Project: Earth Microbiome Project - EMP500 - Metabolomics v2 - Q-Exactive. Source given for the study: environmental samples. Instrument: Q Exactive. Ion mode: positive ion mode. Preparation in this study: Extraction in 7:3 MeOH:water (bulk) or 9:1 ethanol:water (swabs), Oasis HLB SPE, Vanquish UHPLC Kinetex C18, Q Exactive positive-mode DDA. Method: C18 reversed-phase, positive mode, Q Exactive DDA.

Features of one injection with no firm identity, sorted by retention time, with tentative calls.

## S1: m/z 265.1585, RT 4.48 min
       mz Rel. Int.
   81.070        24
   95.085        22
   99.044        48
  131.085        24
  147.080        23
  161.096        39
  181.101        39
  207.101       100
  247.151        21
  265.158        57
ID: Best ion formula, uncertain: C19H21O+. (p = 0.78).
Annotated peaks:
- 81.070 C6H9+
- 95.085 C7H11+
- 131.085 C10H11+
- 147.080 C10H11O+
- 161.096 C11H13O+
- 181.101 C14H13+ (C5H8O lost)
- 265.158 C19H21O+ precursor

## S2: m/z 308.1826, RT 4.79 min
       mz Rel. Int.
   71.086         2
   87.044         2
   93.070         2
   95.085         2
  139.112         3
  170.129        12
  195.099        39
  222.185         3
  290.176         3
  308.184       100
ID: By mass alone: 170.129 C8H16N3O+, 139.112 C9H15O+, 95.085 C7H11+, 93.070 C7H9+, 87.044 C4H7O2+, 71.086 C5H11+. No confident formula. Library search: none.

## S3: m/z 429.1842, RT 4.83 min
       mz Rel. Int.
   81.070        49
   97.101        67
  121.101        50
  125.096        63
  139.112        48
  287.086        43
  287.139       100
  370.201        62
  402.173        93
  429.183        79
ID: Precursor loses HCN to 402.173. Ranked ion formulas (unconfirmed): C23H29N2O4S+ (score 0.90, explains 91%). Top candidate: [M+H]+ of C23H28N2O4S. Under C23H29N2O4S+: peaks explained: 402.173 C22H28NO4S+, 370.201 C22H28NO4+, 287.139 C16H19N2O3+, 139.112 C9H15O+, 125.096 C8H13O+, 121.101 C9H13+, 97.101 C7H13+, 81.070 C6H9+. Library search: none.

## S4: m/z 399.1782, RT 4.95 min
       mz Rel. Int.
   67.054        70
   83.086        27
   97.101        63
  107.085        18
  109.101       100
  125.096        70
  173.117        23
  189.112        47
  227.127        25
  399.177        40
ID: By mass alone: 173.117 C9H17O3+, 125.096 C8H13O+, 109.101 C8H13+, 107.085 C8H11+, 97.101 C7H13+, 83.086 C6H11+, 67.054 C5H7+. Ranked ion formulas (unconfirmed): C16H32O9P+ (score 0.13, explains 100%). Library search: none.

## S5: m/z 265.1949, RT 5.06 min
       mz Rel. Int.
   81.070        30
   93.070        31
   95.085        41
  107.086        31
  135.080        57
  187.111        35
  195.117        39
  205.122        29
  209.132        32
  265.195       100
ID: Composition C20H25+; not identified further. (p = 0.96).
Annotated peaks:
- 81.070 C6H9+
- 93.070 C7H9+
- 95.085 C7H11+
- 107.086 C8H11+
- 195.117 C15H15+ (C5H10 lost)
- 209.132 C16H17+ (C4H8 lost)
- 265.195 C20H25+ precursor

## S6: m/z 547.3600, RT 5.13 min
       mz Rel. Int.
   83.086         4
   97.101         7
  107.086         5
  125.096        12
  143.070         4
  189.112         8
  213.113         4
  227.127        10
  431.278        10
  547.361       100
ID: By mass alone: 143.070 C7H11O3+, 125.096 C8H13O+, 107.086 C8H11+, 97.101 C7H13+, 83.086 C6H11+. No confident formula. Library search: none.

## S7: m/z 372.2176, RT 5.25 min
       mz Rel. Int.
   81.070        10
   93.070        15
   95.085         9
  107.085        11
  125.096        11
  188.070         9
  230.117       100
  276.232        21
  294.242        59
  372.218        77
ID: By mass alone: 125.096 C8H13O+, 107.085 C8H11+, 95.085 C7H11+, 93.070 C7H9+, 81.070 C6H9+. No confident formula. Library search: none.

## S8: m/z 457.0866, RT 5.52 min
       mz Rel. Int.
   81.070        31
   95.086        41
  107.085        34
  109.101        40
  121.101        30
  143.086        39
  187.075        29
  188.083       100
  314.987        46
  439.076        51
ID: Precursor loses H2O to 439.076. By mass alone: 143.086 C11H11+, 121.101 C9H13+, 109.101 C8H13+, 107.085 C8H11+, 95.086 C7H11+, 81.070 C6H9+. Ranked ion formulas (unconfirmed): C13H21N4O12S+ (score 0.10, explains 100%). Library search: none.
